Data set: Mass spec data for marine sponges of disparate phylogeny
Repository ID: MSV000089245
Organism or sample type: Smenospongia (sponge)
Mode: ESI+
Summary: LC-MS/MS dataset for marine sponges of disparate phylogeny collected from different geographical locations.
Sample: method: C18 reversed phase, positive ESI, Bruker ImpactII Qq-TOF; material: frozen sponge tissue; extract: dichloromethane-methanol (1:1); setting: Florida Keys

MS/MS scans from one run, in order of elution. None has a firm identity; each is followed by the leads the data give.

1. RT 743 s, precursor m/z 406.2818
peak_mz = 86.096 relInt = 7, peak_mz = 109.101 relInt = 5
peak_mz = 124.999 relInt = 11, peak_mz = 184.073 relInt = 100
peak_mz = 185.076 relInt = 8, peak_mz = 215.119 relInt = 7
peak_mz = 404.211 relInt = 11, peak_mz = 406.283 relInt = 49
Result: Fragments with one fitting formula: 109.101 C8H13+, 86.096 C5H12N+.

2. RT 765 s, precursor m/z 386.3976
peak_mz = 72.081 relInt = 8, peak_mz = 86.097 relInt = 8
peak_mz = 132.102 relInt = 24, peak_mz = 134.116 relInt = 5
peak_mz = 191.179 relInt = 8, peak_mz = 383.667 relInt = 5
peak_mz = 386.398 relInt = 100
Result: Tentative composition C24H52NO2+. This scan alone may not settle the call. Confidence 0.87.
Peak assignments: m/z 72.081 C4H10N+ | m/z 86.097 C5H12N+ | m/z 132.102 C6H14NO2+ | m/z 134.116 C6H16NO2+ | m/z 386.398 C24H52NO2+ (precursor)

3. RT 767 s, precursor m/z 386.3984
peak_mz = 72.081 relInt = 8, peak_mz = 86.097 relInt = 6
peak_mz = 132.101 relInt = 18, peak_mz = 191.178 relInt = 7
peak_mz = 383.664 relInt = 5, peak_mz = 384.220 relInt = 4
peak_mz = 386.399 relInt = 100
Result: The ion is C24H52NO2+. This scan alone may not settle the call. Confidence 0.97.
Peak assignments: m/z 72.081 C4H10N+ | m/z 86.097 C5H12N+ | m/z 132.101 C6H14NO2+ | m/z 386.399 C24H52NO2+ (precursor)

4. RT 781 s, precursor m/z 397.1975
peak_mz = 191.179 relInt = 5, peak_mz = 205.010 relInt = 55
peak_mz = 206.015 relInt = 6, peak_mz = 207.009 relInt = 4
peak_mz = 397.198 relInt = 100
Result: Likely formula C22H30O5 ([M+Na]+, ion C22H30NaO5+). Confidence 0.75.
Peak assignments: m/z 205.010 C8H6NaO5+ | m/z 397.198 C22H30NaO5+ (precursor)

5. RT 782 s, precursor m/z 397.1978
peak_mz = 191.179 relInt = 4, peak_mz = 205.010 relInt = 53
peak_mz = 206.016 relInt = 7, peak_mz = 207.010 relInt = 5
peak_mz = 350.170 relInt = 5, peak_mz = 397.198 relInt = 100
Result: Likely formula C22H30O5 ([M+Na]+, ion C22H30NaO5+). Confidence 0.75.
Peak assignments: m/z 205.010 C8H6NaO5+ | m/z 397.198 C22H30NaO5+ (precursor)

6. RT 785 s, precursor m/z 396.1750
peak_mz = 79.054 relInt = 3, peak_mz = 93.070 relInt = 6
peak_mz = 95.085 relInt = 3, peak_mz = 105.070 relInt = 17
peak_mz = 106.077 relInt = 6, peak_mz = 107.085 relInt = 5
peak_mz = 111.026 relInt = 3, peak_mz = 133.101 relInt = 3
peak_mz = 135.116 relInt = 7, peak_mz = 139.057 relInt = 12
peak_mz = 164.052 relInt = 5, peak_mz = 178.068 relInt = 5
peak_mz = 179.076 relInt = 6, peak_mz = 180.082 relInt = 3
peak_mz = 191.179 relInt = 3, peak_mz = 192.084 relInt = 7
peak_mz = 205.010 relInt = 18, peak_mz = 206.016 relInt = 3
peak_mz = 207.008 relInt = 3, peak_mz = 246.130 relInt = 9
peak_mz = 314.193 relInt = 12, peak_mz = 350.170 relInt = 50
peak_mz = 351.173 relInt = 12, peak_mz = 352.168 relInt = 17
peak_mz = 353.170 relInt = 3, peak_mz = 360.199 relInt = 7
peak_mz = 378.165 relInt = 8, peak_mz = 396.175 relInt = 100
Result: Mass differences fit H2O to 378.165, HCl to 360.199, CH2O2 to 350.170. Fragments with one fitting formula: 135.116 C10H15+, 133.101 C10H13+, 107.085 C8H11+, 105.070 C8H9+, 95.085 C7H11+, 93.070 C7H9+, 79.054 C6H7+.

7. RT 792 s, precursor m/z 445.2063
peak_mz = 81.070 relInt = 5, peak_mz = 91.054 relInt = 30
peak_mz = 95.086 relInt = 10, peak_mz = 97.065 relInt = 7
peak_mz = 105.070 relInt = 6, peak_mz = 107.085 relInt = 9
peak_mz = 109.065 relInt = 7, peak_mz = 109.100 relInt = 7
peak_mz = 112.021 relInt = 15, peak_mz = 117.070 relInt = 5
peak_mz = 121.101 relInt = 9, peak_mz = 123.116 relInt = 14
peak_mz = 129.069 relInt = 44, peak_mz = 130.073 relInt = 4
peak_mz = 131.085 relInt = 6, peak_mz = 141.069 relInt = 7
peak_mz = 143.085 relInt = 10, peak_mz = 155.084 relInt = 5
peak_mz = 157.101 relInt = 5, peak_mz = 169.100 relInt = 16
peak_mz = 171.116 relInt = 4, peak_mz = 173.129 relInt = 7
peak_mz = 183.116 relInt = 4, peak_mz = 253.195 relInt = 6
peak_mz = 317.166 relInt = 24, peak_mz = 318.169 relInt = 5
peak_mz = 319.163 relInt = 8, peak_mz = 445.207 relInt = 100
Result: Tentatively Conulothiazole C, CC(=CC(C)CC(C)CCC(=CCl)Cc1ccccc1)C(=O)NC(C)c1nccs1 (C25H33ClN2OS, [M+H]+). Confidence 0.59.
Peak assignments: m/z 81.070 C6H9+ | m/z 91.054 C7H7+ | m/z 95.086 C7H11+ | m/z 97.065 C6H9O+ | m/z 105.070 C8H9+ | m/z 107.085 C8H11+ | m/z 109.065 C7H9O+ | m/z 109.100 C8H13+ | m/z 112.021 C5H6NS+ | m/z 117.070 C9H9+ | m/z 121.101 C9H13+ | m/z 123.116 C9H15+ | m/z 129.069 C10H9+ | m/z 131.085 C10H11+ | m/z 141.069 C11H9+ | m/z 143.085 C11H11+ | m/z 155.084 C12H11+ | m/z 157.101 C12H13+ | m/z 169.100 C13H13+ | m/z 171.116 C13H15+ | m/z 183.116 C14H15+ | m/z 253.195 C19H25+ | m/z 445.207 C25H34ClN2OS+ (precursor)
Candidates for C25H33ClN2OS [M+H]+, with the chance of each: Conulothiazole C, CC(=CC(C)CC(C)CCC(=CCl)Cc1ccccc1)C(=O)NC(C)c1nccs1 (0.59) | something else (0.41)

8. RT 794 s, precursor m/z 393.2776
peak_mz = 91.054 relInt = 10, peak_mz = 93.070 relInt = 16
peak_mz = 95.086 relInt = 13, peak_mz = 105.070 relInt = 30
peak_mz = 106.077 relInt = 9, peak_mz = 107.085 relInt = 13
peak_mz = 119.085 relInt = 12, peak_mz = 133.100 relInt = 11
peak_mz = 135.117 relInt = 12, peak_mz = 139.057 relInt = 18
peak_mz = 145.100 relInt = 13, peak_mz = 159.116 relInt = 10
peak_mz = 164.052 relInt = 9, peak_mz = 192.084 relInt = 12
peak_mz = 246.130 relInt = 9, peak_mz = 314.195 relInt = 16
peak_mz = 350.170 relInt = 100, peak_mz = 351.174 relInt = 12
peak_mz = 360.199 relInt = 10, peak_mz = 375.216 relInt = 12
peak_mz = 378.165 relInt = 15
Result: Tentative composition C25H38NaO2+. This ion alone may not settle the call. Much of the strong signal is not assigned to this ion.
